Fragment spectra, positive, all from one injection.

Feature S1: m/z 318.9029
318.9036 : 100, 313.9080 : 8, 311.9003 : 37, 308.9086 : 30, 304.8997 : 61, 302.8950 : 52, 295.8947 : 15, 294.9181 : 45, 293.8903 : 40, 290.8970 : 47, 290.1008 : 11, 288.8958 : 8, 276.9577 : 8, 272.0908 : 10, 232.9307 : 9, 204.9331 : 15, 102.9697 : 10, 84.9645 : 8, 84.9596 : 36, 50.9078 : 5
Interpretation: Reads as inorganic or metal-containing ion. It comes off at 0.9 min.

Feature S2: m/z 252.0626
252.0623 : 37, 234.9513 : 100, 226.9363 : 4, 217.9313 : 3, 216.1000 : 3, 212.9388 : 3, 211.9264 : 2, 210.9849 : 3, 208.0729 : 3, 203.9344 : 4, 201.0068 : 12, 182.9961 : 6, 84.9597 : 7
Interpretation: Best ion formula, uncertain: C13H11NNaO3+. Another ion of the same compound would help confirm this. Some main peaks are unassigned, so the spectrum may be mixed. It comes off at 1.3 min.

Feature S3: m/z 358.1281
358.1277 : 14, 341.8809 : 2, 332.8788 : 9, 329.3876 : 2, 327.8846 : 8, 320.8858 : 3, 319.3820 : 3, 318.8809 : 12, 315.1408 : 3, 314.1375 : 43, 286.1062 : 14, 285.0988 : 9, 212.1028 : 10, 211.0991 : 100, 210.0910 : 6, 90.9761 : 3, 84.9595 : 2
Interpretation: Formula candidates: C19H20NO6+ 0.89. If right, neutral C19H19NO6, [M+H]+. Assuming C19H20NO6+: fragments: 314.1375 C18H20NO4+, 286.1062 C16H16NO4+, 210.0910 C14H12NO+. Neutral losses: CO2 to 314.1375. It comes off at 2.3 min.

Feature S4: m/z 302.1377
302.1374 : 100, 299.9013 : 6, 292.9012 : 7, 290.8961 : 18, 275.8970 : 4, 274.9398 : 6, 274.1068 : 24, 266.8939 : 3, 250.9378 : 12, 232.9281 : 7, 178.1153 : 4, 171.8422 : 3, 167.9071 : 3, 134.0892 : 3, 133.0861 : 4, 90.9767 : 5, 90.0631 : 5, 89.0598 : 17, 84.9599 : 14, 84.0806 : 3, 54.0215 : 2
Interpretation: Best ion formula, uncertain: C17H20NO4+. It comes off at 2.5 min.

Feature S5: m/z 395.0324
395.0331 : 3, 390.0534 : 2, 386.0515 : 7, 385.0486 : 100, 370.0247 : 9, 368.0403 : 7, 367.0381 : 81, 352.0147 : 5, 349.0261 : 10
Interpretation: Neutral losses: CO to 367.0381, CH2O2 to 349.0261. It comes off at 3.6 min.

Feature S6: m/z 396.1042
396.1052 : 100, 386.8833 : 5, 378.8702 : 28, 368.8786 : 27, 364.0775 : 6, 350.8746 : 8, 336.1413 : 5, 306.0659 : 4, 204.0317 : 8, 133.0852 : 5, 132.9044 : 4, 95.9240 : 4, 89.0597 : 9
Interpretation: Neutral losses: CH4O to 364.0775. Low-mass fragments fit 89.0597 C4H9O2+. It comes off at 4.0 min.

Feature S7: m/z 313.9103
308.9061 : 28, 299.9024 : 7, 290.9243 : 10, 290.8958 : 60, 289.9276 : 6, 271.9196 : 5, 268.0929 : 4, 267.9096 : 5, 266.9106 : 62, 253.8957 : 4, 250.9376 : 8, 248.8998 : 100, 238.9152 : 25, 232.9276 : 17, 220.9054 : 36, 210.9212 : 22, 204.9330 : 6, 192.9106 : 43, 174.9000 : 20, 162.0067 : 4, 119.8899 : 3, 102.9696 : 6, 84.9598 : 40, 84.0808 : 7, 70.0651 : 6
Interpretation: Reads as inorganic or metal-containing ion. It comes off at 4.4 min.

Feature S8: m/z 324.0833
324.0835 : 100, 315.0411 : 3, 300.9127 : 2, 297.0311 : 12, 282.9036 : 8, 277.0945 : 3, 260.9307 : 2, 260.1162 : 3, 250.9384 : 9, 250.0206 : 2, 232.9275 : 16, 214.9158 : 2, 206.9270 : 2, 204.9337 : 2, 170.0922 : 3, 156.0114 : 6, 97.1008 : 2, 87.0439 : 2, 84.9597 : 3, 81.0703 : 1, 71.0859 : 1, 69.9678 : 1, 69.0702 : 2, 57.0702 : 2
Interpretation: Low-mass fragments fit 97.1008 C7H13+, 87.0439 C4H7O2+, 81.0703 C6H9+, 71.0859 C5H11+, 69.0702 C5H9+, 57.0702 C4H9+. It comes off at 4.5 min.

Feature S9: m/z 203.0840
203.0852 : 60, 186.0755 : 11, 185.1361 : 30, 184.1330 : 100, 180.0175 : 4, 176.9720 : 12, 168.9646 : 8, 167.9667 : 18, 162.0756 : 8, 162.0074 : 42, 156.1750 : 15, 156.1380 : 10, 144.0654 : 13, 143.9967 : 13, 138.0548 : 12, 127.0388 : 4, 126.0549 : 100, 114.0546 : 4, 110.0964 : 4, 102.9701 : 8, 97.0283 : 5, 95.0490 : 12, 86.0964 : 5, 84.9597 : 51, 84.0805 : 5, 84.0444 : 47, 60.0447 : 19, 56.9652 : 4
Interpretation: Low-mass fragments fit 126.0549 C6H8NO2+, 86.0964 C5H12N+, 84.0444 C4H6NO+, 60.0447 C2H6NO+. It comes off at 4.6 min.

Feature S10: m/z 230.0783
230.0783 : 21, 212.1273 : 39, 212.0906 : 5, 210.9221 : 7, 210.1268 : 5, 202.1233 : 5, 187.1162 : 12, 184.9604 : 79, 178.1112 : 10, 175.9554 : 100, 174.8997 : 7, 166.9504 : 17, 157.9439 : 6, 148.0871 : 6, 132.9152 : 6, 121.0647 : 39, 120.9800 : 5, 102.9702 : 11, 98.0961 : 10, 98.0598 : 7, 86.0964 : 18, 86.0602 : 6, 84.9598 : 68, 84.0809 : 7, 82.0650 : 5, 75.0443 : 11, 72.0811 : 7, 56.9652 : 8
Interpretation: Low-mass fragments fit 121.0647 C8H9O+, 86.0964 C5H12N+, 86.0602 C4H8NO+, 84.0809 C5H10N+, 82.0650 C5H8N+, 75.0443 C3H7O2+, 72.0811 C4H10N+. It comes off at 6.2 min.

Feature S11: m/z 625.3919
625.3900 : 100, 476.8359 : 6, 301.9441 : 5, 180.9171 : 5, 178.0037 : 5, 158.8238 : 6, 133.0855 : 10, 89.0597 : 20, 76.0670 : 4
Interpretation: Composition C32H58NaO10+; not identified further. Another ion of the same compound would help confirm this. It comes off at 6.3 min.

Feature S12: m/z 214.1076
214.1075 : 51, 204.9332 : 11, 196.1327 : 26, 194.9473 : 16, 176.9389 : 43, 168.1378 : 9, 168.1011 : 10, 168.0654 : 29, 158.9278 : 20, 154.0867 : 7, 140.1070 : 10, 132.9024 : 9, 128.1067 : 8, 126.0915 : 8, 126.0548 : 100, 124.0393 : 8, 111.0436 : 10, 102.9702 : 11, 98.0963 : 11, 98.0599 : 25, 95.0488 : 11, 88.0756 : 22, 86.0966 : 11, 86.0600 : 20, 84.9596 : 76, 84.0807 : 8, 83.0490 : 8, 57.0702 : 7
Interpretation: Likely formula C10H15NO4 ([M+H]+, ion C10H16NO4+). It comes off at 6.7 min.
Peaks: 57.0702 C4H9+ | 83.0490 C5H7O+ | 84.0807 C5H10N+ | 86.0600 C4H8NO+ | 86.0966 C5H12N+ | 88.0756 C4H10NO+ | 95.0488 C6H7O+ | 98.0599 C5H8NO+ | 98.0963 C6H12N+ | 111.0436 C6H7O2+ | 124.0393 C6H6NO2+ (loss of C4H10O2) | 126.0548 C6H8NO2+ (loss of C4H8O2) | 126.0915 C7H12NO+ (loss of C3H4O3) | 128.1067 C7H14NO+ (loss of C3H2O3) | 140.1070 C8H14NO+ (loss of C2H2O3) | 154.0867 C8H12NO2+ (loss of C2H4O2) | 168.0654 C8H10NO3+ (loss of C2H6O) | 168.1011 C9H14NO2+ (loss of CH2O2) | 214.1075 C10H16NO4+ (precursor)

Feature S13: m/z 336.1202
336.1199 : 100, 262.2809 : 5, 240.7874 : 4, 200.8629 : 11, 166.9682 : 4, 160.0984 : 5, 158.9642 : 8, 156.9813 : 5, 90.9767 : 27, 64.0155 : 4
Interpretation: Best ion formula, uncertain: C18H19NNaO4+. Another ion of the same compound would help confirm this. It comes off at 8.3 min.

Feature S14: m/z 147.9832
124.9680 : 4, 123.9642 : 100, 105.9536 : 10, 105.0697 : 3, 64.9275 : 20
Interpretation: Reads as inorganic or metal-containing ion. It comes off at 8.7 min.

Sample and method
Mass spectrometer: Q Exactive
Study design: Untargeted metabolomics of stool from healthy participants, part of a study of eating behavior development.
Method: C18 RP-UHPLC, Q Exactive, positive mode
Run type: standard
Project: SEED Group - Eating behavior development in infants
